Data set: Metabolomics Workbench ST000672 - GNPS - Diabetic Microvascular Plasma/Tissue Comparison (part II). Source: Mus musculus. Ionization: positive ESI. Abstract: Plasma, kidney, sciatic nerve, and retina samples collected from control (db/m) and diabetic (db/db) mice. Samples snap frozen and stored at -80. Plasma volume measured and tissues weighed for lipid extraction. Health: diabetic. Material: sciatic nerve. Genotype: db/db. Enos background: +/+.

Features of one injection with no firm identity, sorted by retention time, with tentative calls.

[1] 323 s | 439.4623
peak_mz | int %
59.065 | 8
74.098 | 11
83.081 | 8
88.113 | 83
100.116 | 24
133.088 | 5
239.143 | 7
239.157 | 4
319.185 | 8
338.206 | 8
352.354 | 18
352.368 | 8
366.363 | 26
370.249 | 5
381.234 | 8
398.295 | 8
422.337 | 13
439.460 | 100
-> Ion formula probably C28H59N2O+. This scan alone may not settle the call.

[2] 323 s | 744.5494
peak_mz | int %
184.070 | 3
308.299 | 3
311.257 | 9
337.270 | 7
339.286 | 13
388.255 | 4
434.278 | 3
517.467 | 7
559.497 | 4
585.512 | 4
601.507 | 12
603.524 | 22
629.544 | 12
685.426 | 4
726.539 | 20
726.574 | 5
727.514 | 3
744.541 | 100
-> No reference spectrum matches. No formula scored well. Neutral losses: H2O to 726.539.

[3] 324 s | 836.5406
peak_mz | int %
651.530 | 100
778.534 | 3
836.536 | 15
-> Composition C46H79NO10P+; not identified further.

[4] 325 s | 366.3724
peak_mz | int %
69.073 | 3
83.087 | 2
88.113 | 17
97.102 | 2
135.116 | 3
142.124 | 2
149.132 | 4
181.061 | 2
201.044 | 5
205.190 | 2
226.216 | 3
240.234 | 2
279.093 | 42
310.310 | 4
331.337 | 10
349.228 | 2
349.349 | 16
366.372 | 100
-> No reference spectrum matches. No formula scored well. Neutral losses: NH3 to 349.349, H2O + NH3 to 331.337. Small ions: 88.113 C5H14N+.

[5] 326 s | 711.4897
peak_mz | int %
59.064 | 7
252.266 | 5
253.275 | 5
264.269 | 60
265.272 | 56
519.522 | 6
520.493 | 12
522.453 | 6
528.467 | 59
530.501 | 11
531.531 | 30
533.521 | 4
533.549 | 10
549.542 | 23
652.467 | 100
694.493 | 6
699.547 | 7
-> Ion formula probably C42H67N2O7+. Another ion of the same compound would help confirm this. (p = 0.83).
Peak formulas, by exact mass: 264.269 C18H34N+ | 522.453 C32H60NO4+ | 652.467 C41H64O6+•

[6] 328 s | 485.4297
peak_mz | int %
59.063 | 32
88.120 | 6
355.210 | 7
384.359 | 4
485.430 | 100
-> Ion formula probably C28H57N2O4+. Another ion of the same compound would help confirm this.

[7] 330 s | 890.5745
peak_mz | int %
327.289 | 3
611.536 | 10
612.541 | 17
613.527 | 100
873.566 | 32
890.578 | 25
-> Ion formula probably C46H85NO13P+. Another ion of the same compound would help confirm this. (p = 0.66).
Peak formulas, by exact mass: 611.536 C41H71O3+ | 873.566 C46H84NO12P+• | 890.578 precursor

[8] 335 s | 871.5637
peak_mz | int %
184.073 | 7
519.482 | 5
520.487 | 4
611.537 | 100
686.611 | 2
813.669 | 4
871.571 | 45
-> Likely formula C47H83O12P ([M+H]+, ion C47H84O12P+). Likely class: Glycerophospholipids. (p = 0.81).
Peak formulas, by exact mass: 611.537 C41H71O3+ | 871.571 precursor

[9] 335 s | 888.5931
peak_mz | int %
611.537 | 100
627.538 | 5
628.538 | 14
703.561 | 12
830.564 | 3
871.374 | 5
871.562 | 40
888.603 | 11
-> Likely formula C47H83O12P ([M+NH4]+, ion C47H87NO12P+). Likely class: Glycerophospholipids. (p = 0.81).
Peak formulas, by exact mass: 611.537 C41H71O3+ | 703.561 C40H80O7P+ | 888.603 precursor

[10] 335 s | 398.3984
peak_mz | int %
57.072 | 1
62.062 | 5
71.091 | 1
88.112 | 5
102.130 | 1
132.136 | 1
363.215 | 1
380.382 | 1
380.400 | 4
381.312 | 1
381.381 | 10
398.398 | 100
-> Ion formula probably C25H52NO2+.

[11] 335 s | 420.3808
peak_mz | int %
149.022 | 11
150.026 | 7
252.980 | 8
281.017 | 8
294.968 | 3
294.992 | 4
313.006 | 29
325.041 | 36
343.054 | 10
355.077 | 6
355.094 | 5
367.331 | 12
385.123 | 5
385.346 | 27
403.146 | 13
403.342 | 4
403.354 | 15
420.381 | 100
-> Ion formula probably C25H51NNaO2+. Another ion of the same compound would help confirm this.

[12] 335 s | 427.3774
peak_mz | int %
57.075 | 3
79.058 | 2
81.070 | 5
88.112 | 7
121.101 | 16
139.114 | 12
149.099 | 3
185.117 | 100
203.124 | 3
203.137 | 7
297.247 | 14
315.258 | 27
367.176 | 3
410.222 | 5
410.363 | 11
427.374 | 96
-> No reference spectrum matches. Ranked ion formulas (unconfirmed): C26H51O4+ (score 0.36, explains 33%). Small ions: 121.101 C9H13+, 88.112 C5H14N+.

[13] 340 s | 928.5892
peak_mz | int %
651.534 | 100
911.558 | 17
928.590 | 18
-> Tentatively the lipid PI 40:6 (C49H83O13P, [M+NH4]+). (p = 0.58).
Peak formulas, by exact mass: 911.558 C49H84O13P+ | 928.590 precursor

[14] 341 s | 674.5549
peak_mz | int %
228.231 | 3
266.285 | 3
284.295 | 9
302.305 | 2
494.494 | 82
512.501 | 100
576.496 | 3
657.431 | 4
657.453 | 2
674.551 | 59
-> Probably HexCer 32:0;O2, C38H75NO8, as [M+H]+. (p = 0.72).
Peak formulas, by exact mass: 284.295 C18H38NO+ | 494.494 C32H64NO2+ | 512.501 C32H66NO3+ | 674.551 precursor

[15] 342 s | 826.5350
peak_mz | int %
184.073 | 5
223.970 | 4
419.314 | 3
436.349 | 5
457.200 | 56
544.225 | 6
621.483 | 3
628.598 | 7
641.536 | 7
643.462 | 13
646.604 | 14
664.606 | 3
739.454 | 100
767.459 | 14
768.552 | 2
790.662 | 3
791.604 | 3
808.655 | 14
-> Likely formula C46H78NO8P ([M+Na]+, ion C46H78NNaO8P+). This scan alone may not settle the call. (p = 0.78).
Peak formulas, by exact mass: 457.200 C22H34O8P+ | 739.454 C41H67NNaO7P+• | 767.459 C43H69NaO8P+
